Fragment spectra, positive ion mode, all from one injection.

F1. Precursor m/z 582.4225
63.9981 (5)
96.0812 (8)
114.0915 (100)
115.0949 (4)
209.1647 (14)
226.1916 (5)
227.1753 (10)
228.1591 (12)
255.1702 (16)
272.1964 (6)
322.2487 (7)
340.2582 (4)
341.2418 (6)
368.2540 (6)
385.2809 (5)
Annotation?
Small ions: 114.0915 C6H12NO+, 96.0812 C6H10N+. It comes off at 2.8 min.

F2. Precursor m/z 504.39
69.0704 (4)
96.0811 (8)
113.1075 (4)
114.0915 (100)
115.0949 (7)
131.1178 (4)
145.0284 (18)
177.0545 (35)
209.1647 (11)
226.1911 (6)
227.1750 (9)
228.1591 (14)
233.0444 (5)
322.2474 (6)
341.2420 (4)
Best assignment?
Small ions: 114.0915 C6H12NO+, 96.0811 C6H10N+. It comes off at 2.8 min.

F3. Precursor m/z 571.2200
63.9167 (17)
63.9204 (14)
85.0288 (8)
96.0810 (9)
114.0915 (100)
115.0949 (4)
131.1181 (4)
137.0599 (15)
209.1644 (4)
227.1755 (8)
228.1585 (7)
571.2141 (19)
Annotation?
Small ions: 114.0915 C6H12NO+, 96.0810 C6H10N+, 85.0288 C4H5O2+. It comes off at 2.9 min.

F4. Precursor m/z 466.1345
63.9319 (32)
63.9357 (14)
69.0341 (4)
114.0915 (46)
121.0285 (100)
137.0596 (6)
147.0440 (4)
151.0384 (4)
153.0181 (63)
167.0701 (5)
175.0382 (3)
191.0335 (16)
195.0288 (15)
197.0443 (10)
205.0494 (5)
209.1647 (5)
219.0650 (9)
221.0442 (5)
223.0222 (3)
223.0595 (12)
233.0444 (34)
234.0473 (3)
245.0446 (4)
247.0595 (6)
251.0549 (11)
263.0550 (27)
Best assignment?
Small ions: 114.0915 C6H12NO+. It comes off at 2.3 min.

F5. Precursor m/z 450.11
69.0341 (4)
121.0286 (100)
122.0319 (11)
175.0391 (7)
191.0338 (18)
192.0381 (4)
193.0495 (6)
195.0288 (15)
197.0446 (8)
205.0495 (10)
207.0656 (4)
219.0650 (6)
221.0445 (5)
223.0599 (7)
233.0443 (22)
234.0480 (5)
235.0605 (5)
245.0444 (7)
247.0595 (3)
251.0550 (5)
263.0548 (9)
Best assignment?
Ion formula C21H21O11+; adduct and structure open. The selected precursor is its M+1 isotope peak. Estimated probability 0.96. It comes off at 2.3 min.

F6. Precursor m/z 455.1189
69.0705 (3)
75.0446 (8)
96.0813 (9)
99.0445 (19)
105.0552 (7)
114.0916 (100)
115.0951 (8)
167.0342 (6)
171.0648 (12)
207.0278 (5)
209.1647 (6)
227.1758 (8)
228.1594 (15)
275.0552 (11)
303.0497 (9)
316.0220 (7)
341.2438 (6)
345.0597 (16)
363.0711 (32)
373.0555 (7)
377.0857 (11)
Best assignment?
Small ions: 114.0916 C6H12NO+, 105.0552 C4H9O3+, 99.0445 C5H7O2+, 96.0813 C6H10N+, 75.0446 C3H7O2+. It comes off at 2.8 min.

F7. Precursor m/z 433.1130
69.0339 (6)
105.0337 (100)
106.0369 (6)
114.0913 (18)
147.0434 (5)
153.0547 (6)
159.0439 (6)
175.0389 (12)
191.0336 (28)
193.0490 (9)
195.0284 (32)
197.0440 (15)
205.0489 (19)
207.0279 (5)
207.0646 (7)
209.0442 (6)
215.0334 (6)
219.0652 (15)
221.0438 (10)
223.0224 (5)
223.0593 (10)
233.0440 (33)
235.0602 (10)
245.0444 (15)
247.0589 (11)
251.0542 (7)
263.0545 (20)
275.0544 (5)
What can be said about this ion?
Small ions: 153.0547 C8H9O3+, 114.0913 C6H12NO+, 69.0339 C4H5O+. It comes off at 2.9 min.

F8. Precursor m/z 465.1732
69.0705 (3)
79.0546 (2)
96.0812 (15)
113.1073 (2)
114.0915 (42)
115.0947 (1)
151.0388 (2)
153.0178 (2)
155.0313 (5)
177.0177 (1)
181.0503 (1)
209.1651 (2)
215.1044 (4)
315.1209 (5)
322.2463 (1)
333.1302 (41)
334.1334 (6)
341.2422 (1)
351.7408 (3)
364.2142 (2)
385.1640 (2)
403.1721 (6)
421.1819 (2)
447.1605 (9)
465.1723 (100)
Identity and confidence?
Small ions: 114.0915 C6H12NO+, 96.0812 C6H10N+, 69.0705 C5H9+. It comes off at 2.5 min.

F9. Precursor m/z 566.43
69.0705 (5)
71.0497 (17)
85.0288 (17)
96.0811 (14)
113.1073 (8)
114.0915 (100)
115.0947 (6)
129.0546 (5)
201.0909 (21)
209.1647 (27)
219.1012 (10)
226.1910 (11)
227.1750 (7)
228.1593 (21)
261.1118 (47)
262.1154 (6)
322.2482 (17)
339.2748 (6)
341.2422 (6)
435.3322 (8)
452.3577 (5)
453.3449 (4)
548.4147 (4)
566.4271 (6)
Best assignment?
Small ions: 114.0915 C6H12NO+, 113.1073 C6H13N2+, 96.0811 C6H10N+, 85.0288 C4H5O2+, 71.0497 C4H7O+. It comes off at 2.9 min.

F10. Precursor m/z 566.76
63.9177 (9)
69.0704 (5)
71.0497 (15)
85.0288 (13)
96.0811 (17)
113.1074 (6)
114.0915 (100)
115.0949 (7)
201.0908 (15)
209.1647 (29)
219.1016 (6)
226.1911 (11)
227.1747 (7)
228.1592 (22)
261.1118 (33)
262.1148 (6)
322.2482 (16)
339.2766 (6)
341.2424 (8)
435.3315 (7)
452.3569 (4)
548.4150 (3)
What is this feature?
Small ions: 114.0915 C6H12NO+, 113.1074 C6H13N2+, 96.0811 C6H10N+, 85.0288 C4H5O2+, 71.0497 C4H7O+, 69.0704 C5H9+. It comes off at 2.9 min.

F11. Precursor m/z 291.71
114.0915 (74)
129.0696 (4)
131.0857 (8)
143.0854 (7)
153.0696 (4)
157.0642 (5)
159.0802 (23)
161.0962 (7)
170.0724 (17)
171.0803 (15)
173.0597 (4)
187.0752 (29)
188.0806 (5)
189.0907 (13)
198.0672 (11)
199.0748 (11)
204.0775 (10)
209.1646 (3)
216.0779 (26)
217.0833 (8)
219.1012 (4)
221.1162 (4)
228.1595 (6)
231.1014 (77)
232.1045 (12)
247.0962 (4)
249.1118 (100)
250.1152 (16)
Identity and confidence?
Unassigned. It comes off at 2.8 min.

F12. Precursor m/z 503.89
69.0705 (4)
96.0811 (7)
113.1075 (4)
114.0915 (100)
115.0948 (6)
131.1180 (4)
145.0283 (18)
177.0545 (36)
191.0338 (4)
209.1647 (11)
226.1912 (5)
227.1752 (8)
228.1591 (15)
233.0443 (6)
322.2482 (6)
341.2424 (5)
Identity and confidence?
Small ions: 114.0915 C6H12NO+, 96.0811 C6H10N+. It comes off at 2.8 min.

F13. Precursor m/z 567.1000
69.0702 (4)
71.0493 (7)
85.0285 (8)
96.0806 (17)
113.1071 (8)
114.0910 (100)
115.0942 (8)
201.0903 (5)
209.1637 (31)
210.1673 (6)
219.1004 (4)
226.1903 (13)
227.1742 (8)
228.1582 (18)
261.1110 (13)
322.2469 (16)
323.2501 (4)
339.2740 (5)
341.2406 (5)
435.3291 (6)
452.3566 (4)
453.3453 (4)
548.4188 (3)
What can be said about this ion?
Small ions: 114.0910 C6H12NO+, 113.1071 C6H13N2+, 96.0806 C6H10N+, 85.0285 C4H5O2+, 71.0493 C4H7O+. It comes off at 2.9 min.

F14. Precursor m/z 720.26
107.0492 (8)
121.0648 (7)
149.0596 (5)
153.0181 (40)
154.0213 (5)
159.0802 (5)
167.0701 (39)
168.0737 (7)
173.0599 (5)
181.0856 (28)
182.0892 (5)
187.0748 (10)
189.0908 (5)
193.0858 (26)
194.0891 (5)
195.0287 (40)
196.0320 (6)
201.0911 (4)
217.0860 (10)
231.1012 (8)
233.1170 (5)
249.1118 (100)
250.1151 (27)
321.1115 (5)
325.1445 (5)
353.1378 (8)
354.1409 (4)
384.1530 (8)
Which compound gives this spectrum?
Ion formula probably C35H43O16+. The selected precursor is its M+1 isotope peak. Estimated probability 0.76. It comes off at 2.5 min.

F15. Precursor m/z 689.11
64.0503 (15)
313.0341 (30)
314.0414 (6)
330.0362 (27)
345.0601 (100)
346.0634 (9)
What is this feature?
Possibly a dimer of the ion at 345.0601. It comes off at 2.6 min.

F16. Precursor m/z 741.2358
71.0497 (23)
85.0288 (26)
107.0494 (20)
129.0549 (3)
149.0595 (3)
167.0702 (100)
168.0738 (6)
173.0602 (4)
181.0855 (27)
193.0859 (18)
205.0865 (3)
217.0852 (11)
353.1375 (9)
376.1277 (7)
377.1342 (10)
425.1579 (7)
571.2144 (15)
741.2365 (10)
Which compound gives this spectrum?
Small ions: 107.0494 C7H7O+, 85.0288 C4H5O2+, 71.0497 C4H7O+. It comes off at 2.5 min.

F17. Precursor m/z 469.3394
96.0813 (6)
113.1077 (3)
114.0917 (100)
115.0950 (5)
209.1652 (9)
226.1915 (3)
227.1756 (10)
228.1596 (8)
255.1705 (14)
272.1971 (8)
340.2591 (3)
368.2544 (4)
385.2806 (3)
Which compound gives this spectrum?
Small ions: 114.0917 C6H12NO+, 96.0813 C6H10N+. It comes off at 2.7 min.

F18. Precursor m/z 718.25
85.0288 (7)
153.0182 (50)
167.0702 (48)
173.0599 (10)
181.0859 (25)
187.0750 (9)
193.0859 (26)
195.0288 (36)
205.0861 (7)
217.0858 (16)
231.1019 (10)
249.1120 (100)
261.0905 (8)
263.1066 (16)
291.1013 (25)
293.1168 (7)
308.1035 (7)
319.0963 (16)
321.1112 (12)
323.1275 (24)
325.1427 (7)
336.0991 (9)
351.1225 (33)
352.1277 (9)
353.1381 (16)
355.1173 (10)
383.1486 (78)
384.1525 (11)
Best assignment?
Small ions: 85.0288 C4H5O2+. It comes off at 2.5 min.

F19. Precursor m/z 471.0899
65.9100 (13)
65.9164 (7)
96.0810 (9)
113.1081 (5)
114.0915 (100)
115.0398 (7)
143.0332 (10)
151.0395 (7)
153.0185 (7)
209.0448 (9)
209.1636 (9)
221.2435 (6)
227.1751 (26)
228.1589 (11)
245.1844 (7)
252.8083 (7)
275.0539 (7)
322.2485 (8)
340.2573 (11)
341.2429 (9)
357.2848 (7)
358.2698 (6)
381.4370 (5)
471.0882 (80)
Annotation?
Small ions: 114.0915 C6H12NO+, 96.0810 C6H10N+. It comes off at 2.3 min.

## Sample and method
Organism: Euphorbiaceae
MS platform: Q-Exactive Plus
Preparation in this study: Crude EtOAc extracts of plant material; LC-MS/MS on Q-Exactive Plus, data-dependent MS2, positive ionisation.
Method: Q-Exactive Plus, ddMS2, positive mode
Setting: New Caledonia
Material: plant crude extract
Extract: ethyl acetate
Dataset: New Caledonian Euphorbiaceae part2
Accession: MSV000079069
